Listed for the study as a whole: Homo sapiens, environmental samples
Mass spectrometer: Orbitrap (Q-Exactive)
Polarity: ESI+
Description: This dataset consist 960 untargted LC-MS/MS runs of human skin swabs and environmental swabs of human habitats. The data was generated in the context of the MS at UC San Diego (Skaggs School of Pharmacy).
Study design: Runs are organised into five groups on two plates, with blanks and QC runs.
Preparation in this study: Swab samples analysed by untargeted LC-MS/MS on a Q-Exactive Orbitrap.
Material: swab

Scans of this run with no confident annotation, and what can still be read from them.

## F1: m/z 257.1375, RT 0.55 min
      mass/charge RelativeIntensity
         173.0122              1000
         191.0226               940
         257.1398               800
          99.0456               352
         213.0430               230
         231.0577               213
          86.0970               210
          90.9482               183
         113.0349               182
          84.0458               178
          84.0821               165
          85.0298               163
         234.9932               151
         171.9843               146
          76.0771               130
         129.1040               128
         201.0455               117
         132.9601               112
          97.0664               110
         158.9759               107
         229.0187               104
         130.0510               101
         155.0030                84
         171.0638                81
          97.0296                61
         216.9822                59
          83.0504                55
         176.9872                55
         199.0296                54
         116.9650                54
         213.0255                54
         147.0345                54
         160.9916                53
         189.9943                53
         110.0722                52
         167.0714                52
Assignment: By mass alone: 86.0970 C5H12N+. No formula scored well. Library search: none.

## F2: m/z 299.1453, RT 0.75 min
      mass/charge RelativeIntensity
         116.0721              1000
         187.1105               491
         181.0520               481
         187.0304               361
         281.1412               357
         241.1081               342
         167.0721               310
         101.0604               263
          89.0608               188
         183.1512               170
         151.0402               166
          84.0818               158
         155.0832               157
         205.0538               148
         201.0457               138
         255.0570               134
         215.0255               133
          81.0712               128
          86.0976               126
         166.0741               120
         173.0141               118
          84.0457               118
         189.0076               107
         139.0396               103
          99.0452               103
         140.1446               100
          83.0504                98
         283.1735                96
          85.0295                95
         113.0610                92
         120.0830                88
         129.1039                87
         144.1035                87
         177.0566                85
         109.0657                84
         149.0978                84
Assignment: By mass alone: 101.0604 C5H9O2+. No formula scored well. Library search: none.

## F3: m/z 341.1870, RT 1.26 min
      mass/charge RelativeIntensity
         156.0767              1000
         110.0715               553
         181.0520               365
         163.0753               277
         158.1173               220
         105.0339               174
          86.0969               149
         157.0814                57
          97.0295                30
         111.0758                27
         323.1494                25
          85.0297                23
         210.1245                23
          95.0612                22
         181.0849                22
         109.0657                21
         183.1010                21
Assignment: By mass alone: 110.0715 C5H8N3+, 86.0969 C5H12N+. No formula scored well. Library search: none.

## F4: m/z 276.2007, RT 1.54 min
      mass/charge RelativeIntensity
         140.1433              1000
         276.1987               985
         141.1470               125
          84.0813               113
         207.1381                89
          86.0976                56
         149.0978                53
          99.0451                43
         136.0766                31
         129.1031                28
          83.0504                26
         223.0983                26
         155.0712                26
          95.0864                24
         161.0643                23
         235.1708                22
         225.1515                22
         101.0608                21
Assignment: By mass alone: 140.1433 C9H18N+, 84.0813 C5H10N+. No formula scored well. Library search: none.

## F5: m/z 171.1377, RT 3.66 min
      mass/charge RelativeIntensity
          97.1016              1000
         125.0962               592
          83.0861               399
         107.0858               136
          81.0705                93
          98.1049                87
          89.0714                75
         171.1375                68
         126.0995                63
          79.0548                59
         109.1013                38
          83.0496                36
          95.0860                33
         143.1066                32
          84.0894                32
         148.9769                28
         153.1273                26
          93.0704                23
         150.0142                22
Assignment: A weak lead: FA 8:1 ethyl ester, C10H18O2, [M+H]+.
Annotated peaks: 171.1375: precursor; 107.0858: C8H11+ (C2H8O2 lost); 97.1016: C7H13+ (C3H6O2 lost); 83.0861: C6H11+ (C4H8O2 lost); 81.0705: C6H9+ (C4H10O2 lost); 79.0548: C6H7+ (C4H12O2 lost)

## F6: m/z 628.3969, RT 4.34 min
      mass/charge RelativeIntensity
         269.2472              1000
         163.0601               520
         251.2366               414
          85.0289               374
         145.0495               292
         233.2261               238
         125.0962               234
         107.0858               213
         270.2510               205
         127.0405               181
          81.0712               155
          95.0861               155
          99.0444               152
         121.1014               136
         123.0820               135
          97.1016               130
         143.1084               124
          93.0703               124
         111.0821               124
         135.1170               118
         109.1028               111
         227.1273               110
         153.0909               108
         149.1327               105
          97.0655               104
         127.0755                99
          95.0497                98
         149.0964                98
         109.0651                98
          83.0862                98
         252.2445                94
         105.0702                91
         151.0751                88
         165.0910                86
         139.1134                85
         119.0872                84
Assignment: By mass alone: 149.1327 C11H17+, 149.0964 C10H13O+, 135.1170 C10H15+, 127.0755 C7H11O2+, 109.0651 C7H9O+, 107.0858 C8H11+, 105.0702 C8H9+, 99.0444 C5H7O2+, 97.1016 C7H13+, 97.0655 C6H9O+, 95.0861 C7H11+, 95.0497 C6H7O+, 93.0703 C7H9+, 85.0289 C4H5O2+, 83.0862 C6H11+. No formula scored well. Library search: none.

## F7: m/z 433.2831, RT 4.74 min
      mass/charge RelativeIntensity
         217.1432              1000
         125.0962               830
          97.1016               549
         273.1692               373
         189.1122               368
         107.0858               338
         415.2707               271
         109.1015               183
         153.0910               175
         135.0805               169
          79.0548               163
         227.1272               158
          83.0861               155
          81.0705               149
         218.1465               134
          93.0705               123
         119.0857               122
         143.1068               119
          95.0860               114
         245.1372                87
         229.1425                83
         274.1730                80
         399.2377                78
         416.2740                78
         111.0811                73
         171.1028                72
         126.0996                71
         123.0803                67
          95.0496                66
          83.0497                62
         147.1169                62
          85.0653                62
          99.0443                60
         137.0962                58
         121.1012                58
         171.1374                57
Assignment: The ion at 217.1432 would be the monomer if this is a proton-bound dimer. By mass alone: 147.1169 C11H15+, 143.1068 C8H15O2+, 137.0962 C9H13O+, 119.0857 C9H11+, 111.0811 C7H11O+, 109.1015 C8H13+, 107.0858 C8H11+, 99.0443 C5H7O2+, 97.1016 C7H13+, 95.0860 C7H11+, 95.0496 C6H7O+, 93.0705 C7H9+, 85.0653 C5H9O+, 83.0861 C6H11+, 83.0497 C5H7O+, 81.0705 C6H9+, 79.0548 C6H7+. No formula scored well. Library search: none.

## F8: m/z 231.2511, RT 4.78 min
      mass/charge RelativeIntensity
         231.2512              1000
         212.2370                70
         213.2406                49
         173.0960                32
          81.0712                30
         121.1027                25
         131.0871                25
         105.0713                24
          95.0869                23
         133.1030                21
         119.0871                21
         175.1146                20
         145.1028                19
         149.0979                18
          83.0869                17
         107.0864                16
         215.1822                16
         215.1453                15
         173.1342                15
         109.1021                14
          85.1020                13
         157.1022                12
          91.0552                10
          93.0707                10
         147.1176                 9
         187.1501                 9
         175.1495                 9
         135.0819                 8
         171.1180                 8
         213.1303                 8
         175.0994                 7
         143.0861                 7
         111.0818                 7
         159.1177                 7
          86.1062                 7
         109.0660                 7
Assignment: The ion is C14H32NO+. The selected precursor is its M+1 isotope peak.

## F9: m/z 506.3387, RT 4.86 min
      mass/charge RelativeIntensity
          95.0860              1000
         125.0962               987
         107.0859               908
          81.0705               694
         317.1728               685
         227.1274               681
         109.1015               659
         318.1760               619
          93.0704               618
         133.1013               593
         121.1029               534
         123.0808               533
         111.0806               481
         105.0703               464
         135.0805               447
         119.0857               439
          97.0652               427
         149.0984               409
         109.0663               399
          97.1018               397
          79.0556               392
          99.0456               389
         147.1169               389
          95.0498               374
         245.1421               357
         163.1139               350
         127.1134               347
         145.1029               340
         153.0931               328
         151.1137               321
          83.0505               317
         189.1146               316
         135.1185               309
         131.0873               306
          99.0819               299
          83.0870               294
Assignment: By mass alone: 147.1169 C11H15+, 133.1013 C10H13+, 119.0857 C9H11+, 111.0806 C7H11O+, 109.1015 C8H13+, 107.0859 C8H11+, 105.0703 C8H9+, 97.1018 C7H13+, 97.0652 C6H9O+, 95.0860 C7H11+, 95.0498 C6H7O+, 93.0704 C7H9+, 81.0705 C6H9+. No formula scored well. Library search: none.

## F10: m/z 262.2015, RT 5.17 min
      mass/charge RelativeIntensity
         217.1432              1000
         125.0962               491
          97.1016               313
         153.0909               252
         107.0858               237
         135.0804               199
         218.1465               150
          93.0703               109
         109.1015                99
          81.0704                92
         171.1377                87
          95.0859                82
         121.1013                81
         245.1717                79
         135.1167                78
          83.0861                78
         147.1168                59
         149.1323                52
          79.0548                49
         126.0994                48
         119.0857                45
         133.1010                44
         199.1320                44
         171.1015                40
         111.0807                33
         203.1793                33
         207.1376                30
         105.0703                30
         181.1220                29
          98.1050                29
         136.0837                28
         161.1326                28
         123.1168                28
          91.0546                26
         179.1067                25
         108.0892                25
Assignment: [M+NH4]+ of C13H24O4, probably Diethyl azelate, CCOC(=O)CCCCCCCC(=O)OCC. Likely class: Fatty Acyls.
Candidates for C13H24O4 [M+NH4]+, with the chance of each: Diethyl azelate, CCOC(=O)CCCCCCCC(=O)OCC: 0.74; none of these: 0.26
Annotated peaks: 217.1432: C11H21O4+ (C2H7N lost); 199.1320: C11H19O3+ (*C(=O)CCCCCCCC(=O)OCC); 171.1377: C10H19O2+ (*CCCCCCCC(=O)OCC); 149.1323: C11H17+; 147.1168: C11H15+; 135.1167: C10H15+; 133.1010: C10H13+; 119.0857: C9H11+; 109.1015: C8H13+; 107.0858: C8H11+; 97.1016: C7H13+; 95.0859: C7H11+; 93.0703: C7H9+; 83.0861: C6H11+; 81.0704: C6H9+; 79.0548: C6H7+

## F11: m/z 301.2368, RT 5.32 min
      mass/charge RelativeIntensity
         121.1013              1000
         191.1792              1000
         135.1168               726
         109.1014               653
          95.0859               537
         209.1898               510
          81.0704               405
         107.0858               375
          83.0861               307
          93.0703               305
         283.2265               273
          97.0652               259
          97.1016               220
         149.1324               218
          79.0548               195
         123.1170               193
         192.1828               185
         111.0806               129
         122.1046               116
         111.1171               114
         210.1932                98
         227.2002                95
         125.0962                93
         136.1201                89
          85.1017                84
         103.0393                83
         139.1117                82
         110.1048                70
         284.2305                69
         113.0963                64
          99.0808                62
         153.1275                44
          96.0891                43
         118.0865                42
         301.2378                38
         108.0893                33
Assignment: A weak lead: MG 14:1, C17H32O4, [M+H]+.
Annotated peaks: 301.2378: precursor; 283.2265: C17H31O3+ (H2O lost); 227.2002: C14H27O2+ (C3H6O2 lost); 209.1898: C14H25O+ (C3H8O3 lost); 191.1792: C14H23+; 153.1275: C10H17O+; 149.1324: C11H17+; 139.1117: C9H15O+; 135.1168: C10H15+; 123.1170: C9H15+; 113.0963: C7H13O+; 111.1171: C8H15+; 111.0806: C7H11O+; 109.1014: C8H13+; 107.0858: C8H11+; 103.0393: C4H7O3+; 99.0808: C6H11O+; 97.1016: C7H13+; 97.0652: C6H9O+; 95.0859: C7H11+; 93.0703: C7H9+; 85.1017: C6H13+; 83.0861: C6H11+; 81.0704: C6H9+; 79.0548: C6H7+

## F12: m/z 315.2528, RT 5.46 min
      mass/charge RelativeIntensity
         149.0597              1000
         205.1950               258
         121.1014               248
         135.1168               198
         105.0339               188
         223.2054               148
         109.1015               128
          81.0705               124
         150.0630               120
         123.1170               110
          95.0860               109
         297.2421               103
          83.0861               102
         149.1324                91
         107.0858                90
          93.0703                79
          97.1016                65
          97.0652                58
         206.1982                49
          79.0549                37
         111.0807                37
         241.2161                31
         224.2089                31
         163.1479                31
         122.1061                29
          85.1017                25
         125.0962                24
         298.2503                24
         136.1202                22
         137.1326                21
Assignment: The ion is C18H35O4+.
Annotated peaks: 297.2421: C18H33O3+ (H2O lost); 223.2054: C15H27O+ (C3H8O3 lost); 205.1950: C15H25+; 149.1324: C11H17+; 135.1168: C10H15+; 123.1170: C9H15+; 109.1015: C8H13+; 107.0858: C8H11+; 105.0339: C7H5O+; 97.1016: C7H13+; 97.0652: C6H9O+; 95.0860: C7H11+; 93.0703: C7H9+; 83.0861: C6H11+; 81.0705: C6H9+

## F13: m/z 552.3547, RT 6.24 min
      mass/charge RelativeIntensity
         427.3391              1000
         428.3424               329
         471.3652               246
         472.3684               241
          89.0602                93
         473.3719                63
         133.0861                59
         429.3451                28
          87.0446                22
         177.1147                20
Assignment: By mass alone: 133.0861 C6H13O3+, 89.0602 C4H9O2+. No formula scored well. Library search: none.

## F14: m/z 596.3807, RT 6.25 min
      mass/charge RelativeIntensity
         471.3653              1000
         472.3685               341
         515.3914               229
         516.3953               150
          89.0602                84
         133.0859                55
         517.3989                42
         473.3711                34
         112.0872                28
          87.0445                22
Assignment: By mass alone: 133.0859 C6H13O3+, 89.0602 C4H9O2+. No formula scored well. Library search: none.

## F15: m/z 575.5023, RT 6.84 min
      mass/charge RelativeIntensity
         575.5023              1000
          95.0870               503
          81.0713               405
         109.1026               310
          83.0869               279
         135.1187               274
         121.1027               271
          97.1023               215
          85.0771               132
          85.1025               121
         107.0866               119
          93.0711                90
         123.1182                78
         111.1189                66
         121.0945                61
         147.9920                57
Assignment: Best ion formula, uncertain: C37H67O4+. This spectrum alone may not be enough to confirm it.
